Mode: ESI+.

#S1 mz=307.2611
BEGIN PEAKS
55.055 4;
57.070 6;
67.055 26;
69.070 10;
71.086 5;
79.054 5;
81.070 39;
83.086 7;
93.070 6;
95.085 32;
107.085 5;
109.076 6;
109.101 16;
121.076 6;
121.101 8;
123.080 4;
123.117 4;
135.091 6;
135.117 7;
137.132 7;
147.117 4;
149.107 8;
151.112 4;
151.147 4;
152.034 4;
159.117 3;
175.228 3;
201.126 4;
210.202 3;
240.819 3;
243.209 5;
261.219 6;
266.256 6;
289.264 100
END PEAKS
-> Small ions: 137.132 C10H17+, 135.117 C10H15+, 121.101 C9H13+, 95.085 C7H11+, 93.070 C7H9+, 83.086 C6H11+, 81.070 C6H9+, 71.086 C5H11+, 69.070 C5H9+, 67.055 C5H7+, 57.070 C4H9+. Formula: undetermined. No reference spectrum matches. tR 8.3 min.

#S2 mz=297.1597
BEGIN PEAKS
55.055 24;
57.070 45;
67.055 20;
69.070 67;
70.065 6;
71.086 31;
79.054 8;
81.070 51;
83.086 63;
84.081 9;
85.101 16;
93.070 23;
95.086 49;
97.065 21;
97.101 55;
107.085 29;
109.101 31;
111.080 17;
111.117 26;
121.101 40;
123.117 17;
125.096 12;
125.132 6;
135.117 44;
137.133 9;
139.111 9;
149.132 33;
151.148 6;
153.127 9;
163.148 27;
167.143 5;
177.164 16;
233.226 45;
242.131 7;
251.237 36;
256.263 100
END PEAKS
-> Small ions: 167.143 C11H19O+, 163.148 C12H19+, 153.127 C10H17O+, 151.148 C11H19+, 149.132 C11H17+, 139.111 C9H15O+, 137.133 C10H17+, 135.117 C10H15+, 125.132 C9H17+, 125.096 C8H13O+, 123.117 C9H15+, 121.101 C9H13+, 111.117 C8H15+, 111.080 C7H11O+, 109.101 C8H13+, 107.085 C8H11+, 97.101 C7H13+, 97.065 C6H9O+, 95.086 C7H11+, 93.070 C7H9+, 85.101 C6H13+, 84.081 C5H10N+, 83.086 C6H11+, 81.070 C6H9+, 79.054 C6H7+, 71.086 C5H11+, 70.065 C4H8N+, 69.070 C5H9+, 67.055 C5H7+, 57.070 C4H9+, 55.055 C4H7+. Formula: undetermined. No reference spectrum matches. tR 8.6 min.

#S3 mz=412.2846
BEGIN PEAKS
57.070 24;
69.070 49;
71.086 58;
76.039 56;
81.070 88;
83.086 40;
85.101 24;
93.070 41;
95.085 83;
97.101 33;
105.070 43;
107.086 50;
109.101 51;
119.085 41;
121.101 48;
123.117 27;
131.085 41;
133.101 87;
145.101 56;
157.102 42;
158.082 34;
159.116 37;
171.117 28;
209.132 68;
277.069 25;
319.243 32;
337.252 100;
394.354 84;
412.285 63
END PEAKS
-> Mass differences fit C2H5NO2 to 337.252. Tentative formulas, best first: C26H38NO3+ (90% of fragment height). If C26H38NO3+: main product ions: 337.252 C24H33O+, 319.243 C24H31+, 209.132 C16H17+, 171.117 C13H15+, 159.116 C12H15+, 158.082 C7H12NO3+, 145.101 C11H13+, 133.101 C10H13+, 131.085 C10H11+, 123.117 C9H15+, 121.101 C9H13+, 119.085 C9H11+, 109.101 C8H13+, 107.086 C8H11+, 105.070 C8H9+, 97.101 C7H13+, 95.085 C7H11+, 93.070 C7H9+, 85.101 C6H13+, 83.086 C6H11+, 81.070 C6H9+, 76.039 C2H6NO2+, 71.086 C5H11+, 69.070 C5H9+, 57.070 C4H9+. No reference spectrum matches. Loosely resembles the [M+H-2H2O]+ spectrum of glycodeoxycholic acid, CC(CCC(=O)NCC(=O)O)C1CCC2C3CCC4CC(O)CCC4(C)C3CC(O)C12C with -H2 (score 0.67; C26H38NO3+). tR 9.0 min.

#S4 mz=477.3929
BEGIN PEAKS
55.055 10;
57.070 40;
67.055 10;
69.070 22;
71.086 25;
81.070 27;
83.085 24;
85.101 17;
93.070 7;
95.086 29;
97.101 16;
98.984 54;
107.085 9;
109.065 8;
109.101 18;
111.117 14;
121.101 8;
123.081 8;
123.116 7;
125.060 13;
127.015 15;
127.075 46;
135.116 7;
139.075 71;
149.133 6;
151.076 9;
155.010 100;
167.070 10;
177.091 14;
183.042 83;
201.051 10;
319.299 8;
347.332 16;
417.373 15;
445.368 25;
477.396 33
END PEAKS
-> The ion is C30H53O4+. (p = 0.98). tR 9.1 min.
Assigned peaks: 477.396 C30H53O4+ precursor | 445.368 C29H49O3+ (CH4O lost) | 417.373 C28H49O2+ (C2H4O2 lost) | 347.332 C24H43O+ (C6H10O3 lost) | 319.299 C22H39O+ (C8H14O3 lost) | 177.091 C11H13O2+ | 167.070 C9H11O3+ | 151.076 C9H11O2+ | 149.133 C11H17+ | 139.075 C8H11O2+ | 135.116 C10H15+ | 127.075 C7H11O2+ | 125.060 C7H9O2+ | 123.116 C9H15+ | 123.081 C8H11O+ | 121.101 C9H13+ | 111.117 C8H15+ | 109.101 C8H13+ | 109.065 C7H9O+ | 107.085 C8H11+ | 97.101 C7H13+ | 95.086 C7H11+ | 93.070 C7H9+ | 85.101 C6H13+ | 83.085 C6H11+ | 81.070 C6H9+ | 71.086 C5H11+ | 69.070 C5H9+ | 67.055 C5H7+ | 57.070 C4H9+ | 55.055 C4H7+

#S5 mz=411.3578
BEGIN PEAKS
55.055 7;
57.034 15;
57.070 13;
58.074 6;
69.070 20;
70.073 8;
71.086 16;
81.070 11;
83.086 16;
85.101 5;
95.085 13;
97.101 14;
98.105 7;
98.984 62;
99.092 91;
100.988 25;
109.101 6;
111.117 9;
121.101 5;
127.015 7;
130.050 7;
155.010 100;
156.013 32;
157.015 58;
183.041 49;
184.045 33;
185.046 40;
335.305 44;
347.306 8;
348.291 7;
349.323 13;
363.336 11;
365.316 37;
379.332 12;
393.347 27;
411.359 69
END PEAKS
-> Best ion formula, uncertain: C24H47N2O3+. This scan alone may not settle the call. tR 7.1 min.

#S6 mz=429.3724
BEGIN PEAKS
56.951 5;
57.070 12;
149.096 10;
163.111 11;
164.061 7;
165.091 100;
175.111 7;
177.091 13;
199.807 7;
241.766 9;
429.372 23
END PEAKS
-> Best ion formula, uncertain: C29H49O2+. Likely class: Prenol lipids. (p = 0.81). tR 10.1 min.
Possible structures (probability): 20% Cc1c(C)c2c(c(C)c1O)CCC(C)(C=CCC(C)CCCC(C)CCCC(C)C)O2 as [M+H]+ | 4% 13-hydroxy-alpha-tocopherol, Cc1c(C)c2c(c(C)c1O)CCC(C)(CCCC(C)CCCC(C)CCCC(C)CO)O2 as [M+H-H2O]+ | 3% Cc1c(C)c2c(c(C)c1O)CCC(C)(CCCC(C)CCCC(C)CCCC(C)(C)O)O2 as [M+H-H2O]+ | 3% Cc1c(C)c2c(c(C)c1O)CCC(C)(CCCC(C)CCCC(C)CCC1CC1C)O2 as [M+H]+ | 70% other
Assigned peaks: 429.372 C29H49O2+ precursor | 177.091 C11H13O2+ | 175.111 C12H15O+ | 165.091 C10H13O2+ | 163.111 C11H15O+ | 149.096 C10H13O+ | 57.070 C4H9+

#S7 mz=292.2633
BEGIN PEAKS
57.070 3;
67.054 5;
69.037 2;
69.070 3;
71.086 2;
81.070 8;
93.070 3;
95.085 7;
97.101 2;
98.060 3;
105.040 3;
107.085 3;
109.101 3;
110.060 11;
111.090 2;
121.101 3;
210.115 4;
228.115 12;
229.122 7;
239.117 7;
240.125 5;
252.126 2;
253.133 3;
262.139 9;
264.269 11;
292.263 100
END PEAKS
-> Best ion formula, uncertain: C19H34NO+. (p = 0.81). tR 7.1 min.
Possible structures for C19H33NO [M+H]+ (probability): 22% Mycalazal 14, CCCCCCCCCCCCCCc1ccc(C=O)[nH]1 | 3% 11-but-3-enyl-2-pent-4-enyl-1-azaspiro[5.5]undecan-10-ol, C=CCCCC1CCCC2(CCCC(O)C2CCC=C)N1 | 75% other
Assigned peaks: 292.263 C19H34NO+ precursor | 264.269 C18H34N+ (CO lost) | 121.101 C9H13+ (C10H21NO lost) | 110.060 C6H8NO+ (C13H26 lost) | 109.101 C8H13+ (C11H21NO lost) | 107.085 C8H11+ (C11H23NO lost) | 98.060 C5H8NO+ (C14H26 lost) | 97.101 C7H13+ (C12H21NO lost) | 95.085 C7H11+ (C12H23NO lost) | 93.070 C7H9+ (C12H25NO lost) | 81.070 C6H9+ | 71.086 C5H11+ | 69.070 C5H9+ | 67.054 C5H7+ | 57.070 C4H9+

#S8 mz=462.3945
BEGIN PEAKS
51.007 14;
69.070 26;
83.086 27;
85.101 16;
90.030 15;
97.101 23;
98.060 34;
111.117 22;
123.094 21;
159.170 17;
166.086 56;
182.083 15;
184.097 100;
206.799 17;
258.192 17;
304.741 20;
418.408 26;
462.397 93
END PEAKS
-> Tentative formulas, best first: C29H52NO3+ (60% of fragment height). The first would be C29H51NO3 as [M+H]+. If C29H52NO3+: fragments: 184.097 C9H14NO3+, 166.086 C9H12NO2+, 111.117 C8H15+, 98.060 C5H8NO+, 97.101 C7H13+, 85.101 C6H13+, 83.086 C6H11+, 69.070 C5H9+, 51.007 H3O3+. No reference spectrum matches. tR 8.9 min.

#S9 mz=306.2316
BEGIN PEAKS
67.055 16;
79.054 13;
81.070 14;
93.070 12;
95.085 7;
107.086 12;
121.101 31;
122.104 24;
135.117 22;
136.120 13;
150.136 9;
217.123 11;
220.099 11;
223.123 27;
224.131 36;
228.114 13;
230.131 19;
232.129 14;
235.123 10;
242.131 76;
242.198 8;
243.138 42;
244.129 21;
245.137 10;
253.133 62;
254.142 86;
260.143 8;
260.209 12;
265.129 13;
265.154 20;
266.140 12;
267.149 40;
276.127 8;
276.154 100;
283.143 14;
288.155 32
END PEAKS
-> Small ions: 95.085 C7H11+, 93.070 C7H9+, 81.070 C6H9+, 79.054 C6H7+, 67.055 C5H7+. Formula: undetermined. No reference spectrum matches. tR 7.4 min.

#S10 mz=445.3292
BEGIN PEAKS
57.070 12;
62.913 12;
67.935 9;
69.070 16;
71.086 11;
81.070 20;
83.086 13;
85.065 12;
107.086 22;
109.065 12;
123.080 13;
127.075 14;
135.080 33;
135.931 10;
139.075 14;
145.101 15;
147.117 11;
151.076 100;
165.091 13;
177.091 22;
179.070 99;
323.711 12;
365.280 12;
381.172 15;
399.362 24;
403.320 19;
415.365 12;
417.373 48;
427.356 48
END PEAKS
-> Mass differences fit C2H2O to 403.320. Small ions: 151.076 C9H11O2+, 145.101 C11H13+, 135.080 C9H11O+, 127.075 C7H11O2+, 123.080 C8H11O+, 109.065 C7H9O+, 107.086 C8H11+, 85.065 C5H9O+, 83.086 C6H11+, 81.070 C6H9+, 71.086 C5H11+, 69.070 C5H9+, 57.070 C4H9+. Formula: undetermined. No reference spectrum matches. tR 9.0 min.

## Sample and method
Source given for the study: environmental samples
MS platform: Q Exactive
Run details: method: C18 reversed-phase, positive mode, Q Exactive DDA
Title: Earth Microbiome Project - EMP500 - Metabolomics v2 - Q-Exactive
